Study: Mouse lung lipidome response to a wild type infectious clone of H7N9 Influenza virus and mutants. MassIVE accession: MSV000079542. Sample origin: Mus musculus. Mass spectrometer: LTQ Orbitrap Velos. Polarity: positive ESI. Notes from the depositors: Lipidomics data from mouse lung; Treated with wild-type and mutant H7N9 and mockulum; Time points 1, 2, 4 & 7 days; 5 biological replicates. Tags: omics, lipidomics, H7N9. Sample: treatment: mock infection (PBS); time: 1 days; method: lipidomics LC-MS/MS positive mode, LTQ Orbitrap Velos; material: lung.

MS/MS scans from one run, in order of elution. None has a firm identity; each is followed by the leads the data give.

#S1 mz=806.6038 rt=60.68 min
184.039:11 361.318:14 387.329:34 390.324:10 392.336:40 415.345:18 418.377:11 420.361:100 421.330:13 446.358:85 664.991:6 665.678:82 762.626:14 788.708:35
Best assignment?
Tentative composition C47H85NO7P+. This scan alone may not settle the call.

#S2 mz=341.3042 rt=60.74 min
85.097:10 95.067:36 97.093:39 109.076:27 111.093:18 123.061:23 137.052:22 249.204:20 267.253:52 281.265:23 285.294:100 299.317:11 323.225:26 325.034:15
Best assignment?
Tentative composition C21H41O3+. This scan alone may not settle the call. Much of the strong signal is not assigned to this ion.

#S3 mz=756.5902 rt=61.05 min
95.086:13[C7H11+] 146.982:53 184.073:12[C5H15NO4P+] 292.300:9[C20H38N+] 337.274:54[C21H37O3+] 365.305:58[C23H41O3+] 367.321:100[C23H43O3+] 390.277:18[C20H41NO4P+] 392.292:12[C20H43NO4P+] 393.336:30[C25H45O3+] 420.324:11[C22H47NO4P+] 551.503:25[C35H67O4+] 573.485:30[C37H65O4+] 697.476:10
Best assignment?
Tentative composition C43H83NO7P+.

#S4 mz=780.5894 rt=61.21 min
361.301:21 364.268:4 389.345:30 390.297:3 392.292:76[C20H43NO4P+] 393.012:5 417.366:2 420.359:100[C23H51NO3P+] 639.629:9 721.624:4 736.654:2 737.617:3 762.632:25
Annotation?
The ion is C45H83NO7P+. Class: Glycerophospholipids. This scan alone may not settle the call.

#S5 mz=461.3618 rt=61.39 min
97.101:3 115.125:3 121.100:4[C9H13+] 123.117:4[C9H15+] 149.023:100[C8H5O3+] 181.084:4 195.100:4 255.121:5 272.305:3 358.324:3 387.170:4 389.250:8 401.726:3 412.505:3
Which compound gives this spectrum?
C29H49O4+; most likely C29H48O4 as [M+H]+. No structure assigned. Class: Benzene and substituted derivatives. This scan alone may not settle the call.
Chance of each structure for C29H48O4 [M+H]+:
  1-O-decyl 2-O-undecyl benzene-1,2-dicarboxylate, CCCCCCCCCCCOC(=O)c1ccccc1C(=O)OCCCCCCCCCC (0.13)
  2-henicosoxycarbonylbenzoic acid, CCCCCCCCCCCCCCCCCCCCCOC(=O)c1ccccc1C(=O)O (0.08)
  other (0.79)

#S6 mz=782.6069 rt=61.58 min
95.086:7[C7H11+] 109.101:5[C8H13+] 146.982:17 184.073:100[C5H15NO4P+] 264.268:17[C18H34N+] 265.272:14 294.315:5[C20H40N+] 363.289:5[C23H39O3+] 391.320:37[C25H43O3+] 392.292:7[C20H43NO4P+] 393.335:7[C25H45O3+] 419.352:9[C27H47O3+] 577.517:6[C37H69O4+] 599.498:9
Which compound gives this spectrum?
Tentative composition C45H85NO7P+.

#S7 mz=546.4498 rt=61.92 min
95.085:3 97.065:2 100.112:100[C6H14N+] 109.101:3 123.080:3 133.086:3 252.268:72[C17H34N+] 528.471:3
Identity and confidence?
Tentative composition C34H60NO4+.

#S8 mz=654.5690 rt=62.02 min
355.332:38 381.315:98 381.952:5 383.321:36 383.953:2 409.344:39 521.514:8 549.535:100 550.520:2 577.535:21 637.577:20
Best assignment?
The ion is C39H76NO6+. This scan alone may not settle the call.

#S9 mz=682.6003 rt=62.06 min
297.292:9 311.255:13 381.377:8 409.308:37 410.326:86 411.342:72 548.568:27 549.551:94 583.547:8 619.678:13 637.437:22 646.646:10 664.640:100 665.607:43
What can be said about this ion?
Reads as siloxane background ion. This scan alone may not settle the call.

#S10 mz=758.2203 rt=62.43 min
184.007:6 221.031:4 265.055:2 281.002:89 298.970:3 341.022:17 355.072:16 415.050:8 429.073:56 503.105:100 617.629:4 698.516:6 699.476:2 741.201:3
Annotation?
Reads as siloxane background ion. This scan alone may not settle the call.

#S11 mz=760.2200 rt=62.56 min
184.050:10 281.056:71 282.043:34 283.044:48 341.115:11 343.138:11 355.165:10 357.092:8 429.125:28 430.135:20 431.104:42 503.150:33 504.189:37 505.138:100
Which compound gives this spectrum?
Reads as siloxane background ion. This scan alone may not settle the call.

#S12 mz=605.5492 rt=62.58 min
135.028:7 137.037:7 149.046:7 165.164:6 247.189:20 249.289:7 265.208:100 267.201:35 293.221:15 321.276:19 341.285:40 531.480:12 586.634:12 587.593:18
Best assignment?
The ion is C39H73O4+. This scan alone may not settle the call.

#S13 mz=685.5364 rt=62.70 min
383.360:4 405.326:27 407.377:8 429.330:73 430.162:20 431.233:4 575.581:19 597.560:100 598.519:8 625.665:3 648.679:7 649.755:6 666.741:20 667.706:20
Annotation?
The ion is C41H74NaO6+. This scan alone may not settle the call.

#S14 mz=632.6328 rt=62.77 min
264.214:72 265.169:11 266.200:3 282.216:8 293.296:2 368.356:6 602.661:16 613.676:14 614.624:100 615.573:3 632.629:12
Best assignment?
Tentative composition C42H82NO2+.

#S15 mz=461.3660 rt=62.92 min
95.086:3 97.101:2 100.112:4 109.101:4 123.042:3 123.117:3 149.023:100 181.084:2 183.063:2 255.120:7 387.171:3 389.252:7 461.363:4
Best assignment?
Tentative formulas, best first: C26H53O4S+, score 0.09.

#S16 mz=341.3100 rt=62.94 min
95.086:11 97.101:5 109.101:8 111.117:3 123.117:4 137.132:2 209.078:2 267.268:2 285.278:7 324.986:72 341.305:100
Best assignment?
Fragments with one fitting formula: 123.117 C9H15+, 109.101 C8H13+, 97.101 C7H13+, 95.086 C7H11+.

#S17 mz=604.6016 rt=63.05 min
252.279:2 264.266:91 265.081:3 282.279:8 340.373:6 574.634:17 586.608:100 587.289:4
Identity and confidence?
Tentative composition C40H78NO2+. Much of the strong signal is not assigned to this ion.

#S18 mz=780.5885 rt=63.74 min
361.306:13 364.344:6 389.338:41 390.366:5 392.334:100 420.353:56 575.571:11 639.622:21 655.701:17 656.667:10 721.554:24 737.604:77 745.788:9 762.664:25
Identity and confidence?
Tentative composition C45H83NO7P+. This scan alone may not settle the call.

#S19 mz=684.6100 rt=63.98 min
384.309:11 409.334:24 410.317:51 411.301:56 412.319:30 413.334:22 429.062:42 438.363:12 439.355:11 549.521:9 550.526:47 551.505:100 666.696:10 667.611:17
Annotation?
Tentative composition C41H82NO6+.

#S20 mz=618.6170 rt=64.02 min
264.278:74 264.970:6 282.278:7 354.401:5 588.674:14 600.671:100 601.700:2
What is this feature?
The ion is C41H80NO2+. This scan alone may not settle the call. Much of the strong signal is not assigned to this ion.

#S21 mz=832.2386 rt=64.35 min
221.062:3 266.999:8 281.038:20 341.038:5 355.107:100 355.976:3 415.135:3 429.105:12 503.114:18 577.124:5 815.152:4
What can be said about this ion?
Reads as siloxane background ion. This scan alone may not settle the call.

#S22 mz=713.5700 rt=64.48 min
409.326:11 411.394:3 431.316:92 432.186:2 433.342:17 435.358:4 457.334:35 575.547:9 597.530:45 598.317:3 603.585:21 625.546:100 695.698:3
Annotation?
The ion is C43H78NaO6+. This scan alone may not settle the call.

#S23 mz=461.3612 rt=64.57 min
100.112:5 123.042:3 149.023:100[C8H5O3+] 181.085:2 195.097:3 255.120:5 269.136:3 387.171:5 405.108:2 443.369:2
Identity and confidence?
C29H49O4+; most likely C29H48O4 as [M+H]+. No structure assigned. Class: Benzene and substituted derivatives.
Chance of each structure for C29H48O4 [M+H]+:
  1-O-decyl 2-O-undecyl benzene-1,2-dicarboxylate, CCCCCCCCCCCOC(=O)c1ccccc1C(=O)OCCCCCCCCCC (0.16)
  2-henicosoxycarbonylbenzoic acid, CCCCCCCCCCCCCCCCCCCCCOC(=O)c1ccccc1C(=O)O (0.10)
  2-O-heptan-2-yl 1-O-tetradecyl benzene-1,2-dicarboxylate, CCCCCCCCCCCCCCOC(=O)c1ccccc1C(=O)OC(C)CCCCC (0.03)
  other (0.71)

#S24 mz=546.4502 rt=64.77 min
100.112:100[C6H14N+] 133.086:2 220.109:2 261.148:5[C16H21O3+] 276.172:19[C17H24O3+•] 546.455:19[C34H60NO4+ (precursor)]
What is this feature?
Tentative composition C34H60NO4+. This scan alone may not settle the call.

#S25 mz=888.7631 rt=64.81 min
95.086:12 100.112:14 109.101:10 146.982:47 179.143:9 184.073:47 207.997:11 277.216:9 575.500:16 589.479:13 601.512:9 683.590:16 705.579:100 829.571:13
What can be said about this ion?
Fragments with one fitting formula: 109.101 C8H13+, 100.112 C6H14N+, 95.086 C7H11+.

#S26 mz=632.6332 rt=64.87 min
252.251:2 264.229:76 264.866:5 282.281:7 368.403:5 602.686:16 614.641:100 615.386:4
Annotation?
The ion is C42H82NO2+. This scan alone may not settle the call. Much of the strong signal is not assigned to this ion.

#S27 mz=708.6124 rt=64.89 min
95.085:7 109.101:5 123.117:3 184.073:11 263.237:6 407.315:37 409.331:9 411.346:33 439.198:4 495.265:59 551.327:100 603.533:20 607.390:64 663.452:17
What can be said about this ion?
The ion is C43H82NO6+. Much of the strong signal is not assigned to this ion.

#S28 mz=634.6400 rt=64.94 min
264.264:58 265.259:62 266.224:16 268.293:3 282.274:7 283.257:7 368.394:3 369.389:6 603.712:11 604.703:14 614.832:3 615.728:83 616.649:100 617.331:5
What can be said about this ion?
The ion is C42H82NO2+. The selected precursor is its M+2 isotope peak.

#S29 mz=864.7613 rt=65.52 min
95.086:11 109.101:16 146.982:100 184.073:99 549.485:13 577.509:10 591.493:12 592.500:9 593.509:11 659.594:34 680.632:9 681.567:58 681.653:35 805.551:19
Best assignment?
Fragments with one fitting formula: 109.101 C8H13+, 95.086 C7H11+.
